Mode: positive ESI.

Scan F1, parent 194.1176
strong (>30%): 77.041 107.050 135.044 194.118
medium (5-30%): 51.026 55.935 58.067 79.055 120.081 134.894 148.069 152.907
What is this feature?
Ion formula C11H16NO2+; adduct and structure open. Another ion of the same compound would help confirm this. Observed at 9.4 min.

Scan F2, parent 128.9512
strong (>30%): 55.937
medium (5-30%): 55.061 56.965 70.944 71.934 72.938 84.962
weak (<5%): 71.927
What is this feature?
Likely inorganic or metal-containing ion. Observed at 9.4 min.

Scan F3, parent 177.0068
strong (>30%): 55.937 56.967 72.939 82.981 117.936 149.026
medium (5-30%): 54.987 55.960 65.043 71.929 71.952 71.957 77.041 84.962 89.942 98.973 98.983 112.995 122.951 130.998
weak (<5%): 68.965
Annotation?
Likely inorganic or metal-containing ion. Observed at 9.4 min.

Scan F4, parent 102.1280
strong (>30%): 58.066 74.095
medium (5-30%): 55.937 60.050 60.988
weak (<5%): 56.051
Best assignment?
Ion formula probably C6H16N+. The call may need more than this one scan. Observed at 9.6 min.
Assigned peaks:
58.066 C3H8N+ loss of C3H8
Chance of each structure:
0.25 Triethylamine, CCN(CC)CC as [M+H]+
0.07 hexylamine, CCCCCCN as [M+H]+
0.03 diethyl(dimethyl)azanium, CC[N+](C)(C)CC as [M]+
0.65 none of these

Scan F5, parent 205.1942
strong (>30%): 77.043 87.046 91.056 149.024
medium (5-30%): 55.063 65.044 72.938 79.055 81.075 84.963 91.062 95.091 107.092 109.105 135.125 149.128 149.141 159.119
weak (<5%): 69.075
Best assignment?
Ion formula probably C15H25+. The call may need more than this one scan. Much of the strong signal is not assigned to this ion. Observed at 9.4 min.

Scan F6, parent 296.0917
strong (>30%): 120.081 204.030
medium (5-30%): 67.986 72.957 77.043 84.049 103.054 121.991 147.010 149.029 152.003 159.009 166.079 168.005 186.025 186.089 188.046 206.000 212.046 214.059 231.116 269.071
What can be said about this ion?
Ion formula probably C17H14NO4+. Observed at 9.2 min.

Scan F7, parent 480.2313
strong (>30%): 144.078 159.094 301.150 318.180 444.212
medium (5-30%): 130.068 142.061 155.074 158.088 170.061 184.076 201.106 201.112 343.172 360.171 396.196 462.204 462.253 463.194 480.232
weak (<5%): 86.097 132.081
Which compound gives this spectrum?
Mass differences fit 2 H2O to 444.212, C6H10O5 to 318.180. Observed at 9.3 min.

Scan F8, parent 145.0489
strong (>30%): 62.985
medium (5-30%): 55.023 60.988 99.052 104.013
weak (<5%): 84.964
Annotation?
Ion formula C6H9O4+; adduct and structure open. Much of the strong signal is not assigned to this ion. Observed at 9.6 min.

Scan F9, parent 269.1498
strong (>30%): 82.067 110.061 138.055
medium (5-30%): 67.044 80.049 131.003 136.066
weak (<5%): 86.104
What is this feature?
Ion formula probably C13H21N2O4+. The call may need more than this one scan. Observed at 9.6 min.
Assigned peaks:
80.049 C5H6N+
110.061 C6H8NO+
138.055 C7H8NO2+

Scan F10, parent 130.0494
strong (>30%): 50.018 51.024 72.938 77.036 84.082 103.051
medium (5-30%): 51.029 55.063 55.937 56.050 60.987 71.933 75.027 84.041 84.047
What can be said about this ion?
Ion formula C5H8NO3+; adduct and structure open. Much of the strong signal is not assigned to this ion. Observed at 9.5 min.

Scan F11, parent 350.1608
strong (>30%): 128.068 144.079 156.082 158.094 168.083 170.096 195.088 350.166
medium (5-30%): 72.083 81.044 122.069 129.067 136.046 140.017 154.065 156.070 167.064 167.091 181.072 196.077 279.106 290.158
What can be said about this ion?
By mass alone: 170.096 C12H12N+, 81.044 C4H5N2+. Observed at 9.4 min.

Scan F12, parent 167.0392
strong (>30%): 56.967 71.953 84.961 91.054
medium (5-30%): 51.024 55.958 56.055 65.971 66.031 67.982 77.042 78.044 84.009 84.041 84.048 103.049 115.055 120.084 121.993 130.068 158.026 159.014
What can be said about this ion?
By mass alone: 91.054 C7H7+. Possible markers: 91.054 (benzyl or tropylium). Observed at 9.2 min.

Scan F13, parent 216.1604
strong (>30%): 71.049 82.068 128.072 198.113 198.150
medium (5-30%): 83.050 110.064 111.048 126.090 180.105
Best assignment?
Mass differences fit H2O to 198.150. By mass alone: 83.050 C5H7O+, 71.049 C4H7O+. Observed at 9.7 min.

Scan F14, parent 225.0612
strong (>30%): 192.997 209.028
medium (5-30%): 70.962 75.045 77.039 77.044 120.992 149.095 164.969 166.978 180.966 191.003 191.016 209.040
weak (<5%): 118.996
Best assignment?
By mass alone: 75.045 C3H7O2+. Observed at 9.4 min.

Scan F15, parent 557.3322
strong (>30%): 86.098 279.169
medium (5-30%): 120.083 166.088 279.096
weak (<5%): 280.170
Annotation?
Ion formula probably C30H45N4O6+. Another ion of the same compound would help confirm this. Observed at 9.2 min.

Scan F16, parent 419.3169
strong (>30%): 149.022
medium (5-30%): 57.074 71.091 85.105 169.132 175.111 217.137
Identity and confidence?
Ion C26H43O4+, likely [M+H]+ of C26H42O4; structure open. Much of the strong signal is not assigned to this ion. Observed at 9.4 min.

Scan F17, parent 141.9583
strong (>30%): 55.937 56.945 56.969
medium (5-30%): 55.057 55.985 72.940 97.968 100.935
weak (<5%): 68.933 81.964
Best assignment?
Likely inorganic or metal-containing ion. Observed at 9.4 min.

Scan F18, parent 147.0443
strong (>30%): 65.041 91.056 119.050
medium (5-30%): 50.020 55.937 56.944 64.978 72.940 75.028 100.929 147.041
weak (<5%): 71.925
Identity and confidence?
Ion formula C9H7O2+; adduct and structure open. A better scan would help confirm this. Observed at 9.6 min.

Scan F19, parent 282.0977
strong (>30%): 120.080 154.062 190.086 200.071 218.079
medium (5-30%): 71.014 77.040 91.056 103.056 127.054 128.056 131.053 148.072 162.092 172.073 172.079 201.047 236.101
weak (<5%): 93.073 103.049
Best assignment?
[M+H]+ of C13H15NO6; a weak lead is 2-[(1-carboxy-2-phenylethyl)amino]butanedioic acid, O=C(O)CC(NC(Cc1ccccc1)C(=O)O)C(=O)O or something close to it. Observed at 9.5 min.
Assigned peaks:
77.040 C6H5+
120.080 C8H10N+
127.054 C10H7+
154.062 C8H10O3+•
162.092 C10H12NO+
200.071 C12H10NO2+ loss of CH6O4

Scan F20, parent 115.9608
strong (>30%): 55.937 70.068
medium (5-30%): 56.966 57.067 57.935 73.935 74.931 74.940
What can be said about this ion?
Likely inorganic or metal-containing ion. Observed at 9.3 min.

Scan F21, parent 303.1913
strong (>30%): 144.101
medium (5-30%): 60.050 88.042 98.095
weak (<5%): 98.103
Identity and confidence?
Ion formula C14H27N2O5+; adduct and structure open. A better scan would help confirm this. Observed at 9.4 min.

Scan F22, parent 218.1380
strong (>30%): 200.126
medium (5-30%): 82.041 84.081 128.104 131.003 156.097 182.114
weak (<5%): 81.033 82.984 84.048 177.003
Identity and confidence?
Ion formula probably C10H20NO4+. The call may need more than this one scan. Observed at 9.6 min.

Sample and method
Source given for the study: vinegar
Mass spectrometer: Agilent 5977B,  TripleTOF5600
This injection: material: commercial vinegar
Dataset: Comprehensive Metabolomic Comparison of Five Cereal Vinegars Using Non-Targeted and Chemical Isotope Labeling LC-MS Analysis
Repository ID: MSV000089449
